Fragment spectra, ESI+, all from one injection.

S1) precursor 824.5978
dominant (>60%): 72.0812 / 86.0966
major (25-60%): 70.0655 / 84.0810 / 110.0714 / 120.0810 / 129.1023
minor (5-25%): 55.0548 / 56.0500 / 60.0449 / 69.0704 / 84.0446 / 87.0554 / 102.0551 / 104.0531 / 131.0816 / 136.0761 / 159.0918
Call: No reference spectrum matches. Formula: undetermined. Fragments with one fitting formula: 159.0918 C10H11N2+, 136.0761 C8H10NO+, 131.0816 C5H11N2O2+, 129.1023 C6H13N2O+, 120.0810 C8H10N+, 110.0714 C5H8N3+, 102.0551 C4H8NO2+, 87.0554 C3H7N2O+, 86.0966 C5H12N+, 84.0810 C5H10N+, 84.0446 C4H6NO+, 72.0812 C4H10N+, 70.0655 C4H8N+, 69.0704 C5H9+, 60.0449 C2H6NO+, 56.0500 C3H6N+. Possible markers: 120.0810 (phenylalanine immonium), 110.0714 (histidine immonium), 86.0966 (leucine or isoleucine immonium). Observed at 3.8 min.

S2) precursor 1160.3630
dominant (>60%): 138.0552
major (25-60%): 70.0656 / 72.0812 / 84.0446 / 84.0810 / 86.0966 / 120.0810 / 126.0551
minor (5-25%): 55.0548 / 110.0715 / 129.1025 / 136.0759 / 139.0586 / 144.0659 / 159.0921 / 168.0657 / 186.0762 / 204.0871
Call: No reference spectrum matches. Formula: undetermined. Fragments with one fitting formula: 168.0657 C8H10NO3+, 159.0921 C10H11N2+, 144.0659 C6H10NO3+, 138.0552 C7H8NO2+, 136.0759 C8H10NO+, 129.1025 C6H13N2O+, 126.0551 C6H8NO2+, 120.0810 C8H10N+, 110.0715 C5H8N3+, 86.0966 C5H12N+, 84.0810 C5H10N+, 84.0446 C4H6NO+, 72.0812 C4H10N+, 70.0656 C4H8N+. Possible markers: 120.0810 (phenylalanine immonium), 110.0715 (histidine immonium), 86.0966 (leucine or isoleucine immonium). Observed at 4.1 min.

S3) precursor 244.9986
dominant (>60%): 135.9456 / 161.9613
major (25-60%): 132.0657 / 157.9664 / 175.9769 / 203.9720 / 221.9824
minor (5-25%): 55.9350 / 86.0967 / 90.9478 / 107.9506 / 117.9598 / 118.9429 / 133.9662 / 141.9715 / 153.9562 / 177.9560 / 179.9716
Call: Reads as inorganic or metal-containing ion. Estimated probability 0.80. Observed at 0.4 min.

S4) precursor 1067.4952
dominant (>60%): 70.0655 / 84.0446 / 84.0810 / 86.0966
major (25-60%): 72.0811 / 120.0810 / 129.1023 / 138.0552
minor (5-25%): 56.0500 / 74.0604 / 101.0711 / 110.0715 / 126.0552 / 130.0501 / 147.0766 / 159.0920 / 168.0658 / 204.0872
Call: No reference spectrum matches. Formula: undetermined. Fragments with one fitting formula: 168.0658 C8H10NO3+, 159.0920 C10H11N2+, 147.0766 C5H11N2O3+, 138.0552 C7H8NO2+, 130.0501 C5H8NO3+, 129.1023 C6H13N2O+, 126.0552 C6H8NO2+, 120.0810 C8H10N+, 110.0715 C5H8N3+, 101.0711 C4H9N2O+, 86.0966 C5H12N+, 84.0810 C5H10N+, 84.0446 C4H6NO+, 74.0604 C3H8NO+, 72.0811 C4H10N+, 70.0655 C4H8N+, 56.0500 C3H6N+. Possible markers: 159.0920 (tryptophan immonium), 120.0810 (phenylalanine immonium), 110.0715 (histidine immonium). Observed at 4.1 min.

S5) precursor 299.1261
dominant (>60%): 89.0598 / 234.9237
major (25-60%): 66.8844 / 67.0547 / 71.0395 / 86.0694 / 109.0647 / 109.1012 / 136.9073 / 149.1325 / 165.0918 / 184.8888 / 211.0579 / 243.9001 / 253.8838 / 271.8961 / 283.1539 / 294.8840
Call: Tentative composition C13H24KO5+. Another ion of the same compound would help confirm this. Observed at 3.5 min.

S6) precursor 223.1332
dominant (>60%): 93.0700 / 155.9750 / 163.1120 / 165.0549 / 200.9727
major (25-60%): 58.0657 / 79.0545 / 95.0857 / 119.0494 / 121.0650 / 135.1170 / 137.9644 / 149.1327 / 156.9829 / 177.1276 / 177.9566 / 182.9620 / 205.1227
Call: Ion C13H19O3+, likely [M+H]+ of C13H18O3; structure open. Estimated probability 0.78. Observed at 3.5 min.
Fragment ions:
  m/z 79.0545 C6H7+ loss of C7H12O3
  m/z 93.0700 C7H9+ loss of C6H10O3
  m/z 95.0857 C7H11+ loss of C6H8O3
  m/z 119.0494 C8H7O+ loss of C5H12O2
  m/z 121.0650 C8H9O+ loss of C5H10O2
  m/z 135.1170 C10H15+ loss of C3H4O3
  m/z 149.1327 C11H17+ loss of C2H2O3
  m/z 163.1120 C11H15O+ loss of C2H4O2
  m/z 165.0549 C9H9O3+ loss of C4H10
  m/z 177.1276 C12H17O+ loss of CH2O2
  m/z 205.1227 C13H17O2+ loss of H2O

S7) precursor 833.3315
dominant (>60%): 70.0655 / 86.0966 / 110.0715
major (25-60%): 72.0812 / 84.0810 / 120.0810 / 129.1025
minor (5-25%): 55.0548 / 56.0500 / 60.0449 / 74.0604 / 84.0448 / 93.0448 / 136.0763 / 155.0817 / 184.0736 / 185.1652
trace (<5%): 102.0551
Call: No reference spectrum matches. Formula: undetermined. Fragments with one fitting formula: 155.0817 C7H11N2O2+, 136.0763 C8H10NO+, 129.1025 C6H13N2O+, 120.0810 C8H10N+, 110.0715 C5H8N3+, 93.0448 C5H5N2+, 86.0966 C5H12N+, 84.0810 C5H10N+, 84.0448 C4H6NO+, 74.0604 C3H8NO+, 72.0812 C4H10N+, 70.0655 C4H8N+, 60.0449 C2H6NO+, 56.0500 C3H6N+. Possible markers: 120.0810 (phenylalanine immonium), 110.0715 (histidine immonium), 84.0810 (lysine or pipecolate immonium). Observed at 3.8 min.

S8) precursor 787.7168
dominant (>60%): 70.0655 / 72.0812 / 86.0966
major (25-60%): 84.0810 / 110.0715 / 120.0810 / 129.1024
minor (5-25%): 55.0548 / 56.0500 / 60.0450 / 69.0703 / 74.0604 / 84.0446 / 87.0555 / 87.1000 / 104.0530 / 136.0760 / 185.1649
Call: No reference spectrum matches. Formula: undetermined. Fragments with one fitting formula: 136.0760 C8H10NO+, 129.1024 C6H13N2O+, 120.0810 C8H10N+, 110.0715 C5H8N3+, 87.0555 C3H7N2O+, 86.0966 C5H12N+, 84.0810 C5H10N+, 84.0446 C4H6NO+, 74.0604 C3H8NO+, 72.0812 C4H10N+, 70.0655 C4H8N+, 69.0703 C5H9+, 60.0450 C2H6NO+, 56.0500 C3H6N+, 55.0548 C4H7+. Possible markers: 120.0810 (phenylalanine immonium), 110.0715 (histidine immonium), 84.0810 (lysine or pipecolate immonium). Observed at 3.7 min.

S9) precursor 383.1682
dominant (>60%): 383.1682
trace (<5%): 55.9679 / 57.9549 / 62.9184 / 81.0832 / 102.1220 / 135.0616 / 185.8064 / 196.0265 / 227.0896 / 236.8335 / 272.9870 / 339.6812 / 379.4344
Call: The ion is C17H28NaO8+. This scan alone may not settle the call. Observed at 3.7 min.

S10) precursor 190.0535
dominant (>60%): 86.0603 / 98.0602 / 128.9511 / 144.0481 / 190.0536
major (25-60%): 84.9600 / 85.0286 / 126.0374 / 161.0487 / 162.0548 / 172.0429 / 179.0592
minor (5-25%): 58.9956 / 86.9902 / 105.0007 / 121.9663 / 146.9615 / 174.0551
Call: Tentative composition C7H12NO3S+. Estimated probability 0.53. Observed at 0.5 min.
Fragment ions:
  m/z 58.9956 C2H3S+ loss of C5H9NO3
  m/z 85.0286 C4H5O2+ loss of C3H7NOS
  m/z 86.0603 C4H8NO+ loss of C3H4O2S
  m/z 86.9902 C3H3OS+ loss of C4H9NO2
  m/z 98.0602 C5H8NO+ loss of C2H4O2S
  m/z 105.0007 C3H5O2S+ loss of C4H7NO
  m/z 126.0374 C6H8NS+ loss of CH2O2 + H2O
  m/z 144.0481 C6H10NOS+ loss of CH2O2
  m/z 172.0429 C7H10NO2S+ loss of H2O
  m/z 190.0536 C7H12NO3S+ (precursor)

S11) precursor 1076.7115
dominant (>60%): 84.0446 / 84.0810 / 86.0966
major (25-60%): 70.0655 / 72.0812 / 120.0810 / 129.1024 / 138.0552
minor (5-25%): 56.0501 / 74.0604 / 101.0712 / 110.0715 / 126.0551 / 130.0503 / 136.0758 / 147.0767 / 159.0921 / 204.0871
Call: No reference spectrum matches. Formula: undetermined. Fragments with one fitting formula: 159.0921 C10H11N2+, 147.0767 C5H11N2O3+, 138.0552 C7H8NO2+, 136.0758 C8H10NO+, 130.0503 C5H8NO3+, 129.1024 C6H13N2O+, 126.0551 C6H8NO2+, 120.0810 C8H10N+, 110.0715 C5H8N3+, 101.0712 C4H9N2O+, 86.0966 C5H12N+, 84.0810 C5H10N+, 84.0446 C4H6NO+, 74.0604 C3H8NO+, 72.0812 C4H10N+, 70.0655 C4H8N+. Possible markers: 159.0921 (tryptophan immonium), 120.0810 (phenylalanine immonium), 86.0966 (leucine or isoleucine immonium). Observed at 4.2 min.

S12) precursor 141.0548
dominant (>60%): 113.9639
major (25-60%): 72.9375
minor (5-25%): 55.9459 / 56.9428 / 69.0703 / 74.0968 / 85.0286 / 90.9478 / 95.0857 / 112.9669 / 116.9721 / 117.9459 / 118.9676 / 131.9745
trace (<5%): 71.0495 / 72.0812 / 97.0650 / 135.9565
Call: Tentative composition C7H9O3+. The call may need more than this one scan. Some main peaks are unassigned, so the spectrum may be mixed. Observed at 2.5 min.

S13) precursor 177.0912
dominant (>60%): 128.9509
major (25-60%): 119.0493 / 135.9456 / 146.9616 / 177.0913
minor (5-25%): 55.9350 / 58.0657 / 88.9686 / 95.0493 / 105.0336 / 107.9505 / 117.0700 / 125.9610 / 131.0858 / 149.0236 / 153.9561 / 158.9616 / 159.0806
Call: The ion is C11H13O2+. This scan alone may not settle the call. Some main peaks are unassigned, so the spectrum may be mixed. Observed at 2.3 min.

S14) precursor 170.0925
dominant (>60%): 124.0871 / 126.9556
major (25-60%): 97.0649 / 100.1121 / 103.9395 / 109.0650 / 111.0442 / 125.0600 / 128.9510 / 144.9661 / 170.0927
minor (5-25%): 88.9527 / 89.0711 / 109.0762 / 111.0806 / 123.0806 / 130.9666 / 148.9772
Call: Tentative composition C7H12N3O2+. Observed at 0.4 min.

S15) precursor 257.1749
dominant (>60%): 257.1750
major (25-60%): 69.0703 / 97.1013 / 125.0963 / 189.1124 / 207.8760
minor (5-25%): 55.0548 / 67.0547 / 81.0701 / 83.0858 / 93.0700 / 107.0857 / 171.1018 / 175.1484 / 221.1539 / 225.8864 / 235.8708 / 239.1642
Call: Ion C14H25O4+, likely [M+H]+ of C14H24O4; structure open. Estimated probability 0.83. Observed at 4.1 min.
Fragment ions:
  m/z 55.0548 C4H7+
  m/z 67.0547 C5H7+ loss of C9H18O4
  m/z 69.0703 C5H9+ loss of C9H16O4
  m/z 81.0701 C6H9+ loss of C8H16O4
  m/z 83.0858 C6H11+ loss of C8H14O4
  m/z 93.0700 C7H9+ loss of C7H16O4
  m/z 97.1013 C7H13+ loss of C7H12O4
  m/z 107.0857 C8H11+ loss of C6H14O4
  m/z 125.0963 C8H13O+ loss of C6H12O3
  m/z 171.1018 C9H15O3+ loss of C5H10O
  m/z 175.1484 C13H19+ loss of CH6O4
  m/z 189.1124 C9H17O4+ loss of C5H8
  m/z 221.1539 C14H21O2+ loss of 2 H2O
  m/z 239.1642 C14H23O3+ loss of H2O
  m/z 257.1750 C14H25O4+ (precursor)
Chance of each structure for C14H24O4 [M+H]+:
  1,7-dioxacyclohexadecane-8,16-dione, O=C1CCCCCCCC(=O)OCCCCCO1: 30%
  3,3-dimethyl-1,5-dioxacyclotetradecane-6,14-dione, CC1(C)COC(=O)CCCCCCCC(=O)OC1: 24%
  other: 46%

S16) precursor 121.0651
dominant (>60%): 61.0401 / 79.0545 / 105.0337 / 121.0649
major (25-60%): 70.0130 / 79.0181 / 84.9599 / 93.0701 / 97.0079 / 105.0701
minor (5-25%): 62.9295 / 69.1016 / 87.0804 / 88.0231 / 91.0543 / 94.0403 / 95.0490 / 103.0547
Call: The ion is C8H9O+. Observed at 0.6 min.

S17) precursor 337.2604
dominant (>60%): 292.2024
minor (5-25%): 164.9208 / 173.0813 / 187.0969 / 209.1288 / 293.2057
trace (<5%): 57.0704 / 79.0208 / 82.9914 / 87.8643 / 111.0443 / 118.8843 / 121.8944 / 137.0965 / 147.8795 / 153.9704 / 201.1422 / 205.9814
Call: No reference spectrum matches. Ranked ion formulas (unconfirmed): C18H33N4O2+, score 0.15. Losses from the precursor: C2H7N to 292.2024. Observed at 3.1 min.

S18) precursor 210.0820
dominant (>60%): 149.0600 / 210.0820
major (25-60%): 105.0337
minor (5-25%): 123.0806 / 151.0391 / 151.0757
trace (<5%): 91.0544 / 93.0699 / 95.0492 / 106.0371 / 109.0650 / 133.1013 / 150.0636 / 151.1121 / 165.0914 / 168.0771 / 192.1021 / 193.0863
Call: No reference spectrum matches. Formula: undetermined. Observed at 2.3 min.

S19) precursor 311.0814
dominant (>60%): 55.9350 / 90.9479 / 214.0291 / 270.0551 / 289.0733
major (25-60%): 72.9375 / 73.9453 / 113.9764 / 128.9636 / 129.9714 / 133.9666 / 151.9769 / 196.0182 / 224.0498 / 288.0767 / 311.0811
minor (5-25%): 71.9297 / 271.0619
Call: Probably not a sample metabolite as such: iron adduct ion, FeC13H21NO4+. Estimated probability 0.80. Observed at 3.6 min.

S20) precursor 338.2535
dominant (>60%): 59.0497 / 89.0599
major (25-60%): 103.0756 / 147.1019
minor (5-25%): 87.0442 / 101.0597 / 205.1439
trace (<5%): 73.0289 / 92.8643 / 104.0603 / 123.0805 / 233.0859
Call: Tentative composition C16H36NO6+. Estimated probability 0.72. Observed at 3.8 min.
Fragment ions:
  m/z 59.0497 C3H7O+
  m/z 87.0442 C4H7O2+
  m/z 89.0599 C4H9O2+
  m/z 101.0597 C5H9O2+
  m/z 103.0756 C5H11O2+
  m/z 123.0805 C8H11O+
  m/z 147.1019 C7H15O3+ loss of C9H21NO3
  m/z 205.1439 C10H21O4+ loss of C6H15NO2

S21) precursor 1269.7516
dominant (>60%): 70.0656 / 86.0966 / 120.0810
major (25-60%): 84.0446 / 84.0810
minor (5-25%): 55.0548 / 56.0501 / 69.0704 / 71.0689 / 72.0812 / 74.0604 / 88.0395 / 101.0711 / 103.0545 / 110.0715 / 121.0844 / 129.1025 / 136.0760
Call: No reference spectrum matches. Formula: undetermined. Fragments with one fitting formula: 136.0760 C8H10NO+, 129.1025 C6H13N2O+, 120.0810 C8H10N+, 110.0715 C5H8N3+, 103.0545 C8H7+, 101.0711 C4H9N2O+, 88.0395 C3H6NO2+, 86.0966 C5H12N+, 84.0810 C5H10N+, 84.0446 C4H6NO+, 74.0604 C3H8NO+, 72.0812 C4H10N+, 70.0656 C4H8N+, 69.0704 C5H9+. Possible markers: 120.0810 (phenylalanine immonium), 110.0715 (histidine immonium), 86.0966 (leucine or isoleucine immonium). Observed at 3.6 min.

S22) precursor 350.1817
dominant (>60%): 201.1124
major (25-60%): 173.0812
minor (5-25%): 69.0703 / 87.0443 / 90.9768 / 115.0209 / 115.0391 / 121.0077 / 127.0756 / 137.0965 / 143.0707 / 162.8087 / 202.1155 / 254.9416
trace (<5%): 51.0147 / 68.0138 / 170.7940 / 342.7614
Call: Ion C15H28NO8+, likely [M+NH4]+ of C15H24O8; structure open. This scan alone may not settle the call. Estimated probability 0.91. Observed at 3.3 min.
Fragment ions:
  m/z 69.0703 C5H9+
  m/z 87.0443 C4H7O2+
  m/z 115.0391 C5H7O3+
  m/z 127.0756 C7H11O2+
  m/z 137.0965 C9H13O+
  m/z 143.0707 C7H11O3+
  m/z 173.0812 C8H13O4+ loss of C7H15NO4
  m/z 201.1124 C10H17O4+ loss of C5H11NO4
Chance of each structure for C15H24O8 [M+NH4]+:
  CC(C)(COC(=O)CCCC(=O)O)COC(=O)CCCC(=O)O (in silico): 8%
  COC(=O)CCC(=O)OCC(C)(C)COC(=O)CCC(=O)OC (in silico): 4%
  other: 88%

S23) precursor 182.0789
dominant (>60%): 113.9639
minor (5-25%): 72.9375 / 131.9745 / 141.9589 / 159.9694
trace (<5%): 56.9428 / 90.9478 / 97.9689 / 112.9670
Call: Tentative composition C7H13NNaO3+. Another ion of the same compound would help confirm this. Some main peaks are unassigned, so the spectrum may be mixed. Observed at 0.5 min.

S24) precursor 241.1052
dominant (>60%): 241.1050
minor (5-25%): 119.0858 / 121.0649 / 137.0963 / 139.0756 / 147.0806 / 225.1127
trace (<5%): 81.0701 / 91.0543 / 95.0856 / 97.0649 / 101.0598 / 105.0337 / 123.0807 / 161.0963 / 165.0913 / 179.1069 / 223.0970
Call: Tentatively Hydroxysebacic acid, O=C(O)CCCCCCC(O)CC(=O)O or a related isomer (C10H18O5, [M+Na]+). Another ion of the same compound would help confirm this. Estimated probability 0.54. Observed at 2.6 min.
Fragment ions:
  m/z 81.0701 C6H9+ loss of C4H9NaO5
  m/z 91.0543 C7H7+ loss of C3H11NaO5
  m/z 95.0856 C7H11+ loss of C3H7NaO5
  m/z 97.0649 C6H9O+ loss of C4H9NaO4
  m/z 101.0598 C5H9O2+ loss of C5H9NaO3
  m/z 105.0337 C7H5O+ loss of C3H13NaO4
  m/z 119.0858 C9H11+ loss of CH7NaO5
  m/z 121.0649 C8H9O+ loss of C2H9NaO4
  m/z 123.0807 C8H11O+ loss of C2H7NaO4
  m/z 137.0963 C9H13O+ loss of CH5NaO4
  m/z 139.0756 C8H11O2+ loss of C2H7NaO3
  m/z 147.0806 C10H11O+ loss of H7NaO4
  m/z 165.0913 C10H13O2+ loss of H5NaO3
  m/z 241.1050 C10H18NaO5+ (precursor)

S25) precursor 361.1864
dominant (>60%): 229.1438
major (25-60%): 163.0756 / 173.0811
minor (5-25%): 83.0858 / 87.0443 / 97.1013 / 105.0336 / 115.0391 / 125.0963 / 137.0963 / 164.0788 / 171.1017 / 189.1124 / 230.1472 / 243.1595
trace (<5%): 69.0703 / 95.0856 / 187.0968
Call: Tentative composition C17H29O8+. Estimated probability 0.50. Observed at 3.8 min.
Fragment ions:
  m/z 69.0703 C5H9+
  m/z 83.0858 C6H11+
  m/z 87.0443 C4H7O2+
  m/z 95.0856 C7H11+
  m/z 97.1013 C7H13+
  m/z 105.0336 C7H5O+
  m/z 115.0391 C5H7O3+
  m/z 125.0963 C8H13O+
  m/z 137.0963 C9H13O+
  m/z 163.0756 C10H11O2+ loss of C7H18O6
  m/z 171.1017 C9H15O3+ loss of C8H14O5
  m/z 173.0811 C8H13O4+ loss of C9H16O4
  m/z 187.0968 C9H15O4+ loss of C8H14O4
  m/z 189.1124 C9H17O4+ loss of C8H12O4
  m/z 229.1438 C12H21O4+ loss of C5H8O4
  m/z 243.1595 C13H23O4+ loss of C4H6O4

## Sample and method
Organism: Mus musculus
Acquired on: Q Exactive
Sample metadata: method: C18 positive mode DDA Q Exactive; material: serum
Title: Maternal Infant Mouse Antibiotics
